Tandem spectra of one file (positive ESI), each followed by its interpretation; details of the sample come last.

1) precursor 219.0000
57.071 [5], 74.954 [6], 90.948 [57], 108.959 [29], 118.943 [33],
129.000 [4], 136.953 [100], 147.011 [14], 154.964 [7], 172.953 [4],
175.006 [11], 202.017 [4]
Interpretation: Reads as inorganic or metal-containing ion. Elutes at 2.1 min.

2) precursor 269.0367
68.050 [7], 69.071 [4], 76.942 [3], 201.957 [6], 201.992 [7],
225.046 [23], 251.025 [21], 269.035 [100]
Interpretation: Reads as siloxane background ion. Elutes at 2.2 min.

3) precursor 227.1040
70.066 [82] <C4H8N+>, 84.045 [13] <C4H6NO+>, 99.045 [6] <C5H7O2+>, 111.045 [5] <C6H7O2+>, 181.050 [5] <C9H9O4+ loss of CH6N2>,
181.097 [67] <C9H13N2O2+ loss of CH2O2>, 209.092 [100] <C10H13N2O3+ loss of H2O>, 227.104 [6] <precursor>
Interpretation: [M+H]+ of C10H14N2O4; a weak lead is Cyclo(Pro-Glu), O=C(O)CCC1NC(=O)C2CCCN2C1=O or something close to it. Elutes at 2.1 min.
Chance of each structure for C10H14N2O4 [M+H]+: Cyclo(Pro-Glu), O=C(O)CCC1NC(=O)C2CCCN2C1=O: 0.58; PyroGlu-Pro, O=C1CCC(C(=O)N2CCCC2C(=O)O)N1: 0.04; O=C(O)C1CCC(=O)N1C(=O)C1CCCN1: 0.03; something else: 0.35

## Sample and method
Sample origin: Streptomyces coelicolor
Mass spectrometer: Diones UltiMate 3000
Preparation in this study: Crude extracts of Streptomyces coelicolor analysed by UPLC-MS/MS on a Dionex UltiMate 3000 system.
Project: Streptomyces data August 2019
MassIVE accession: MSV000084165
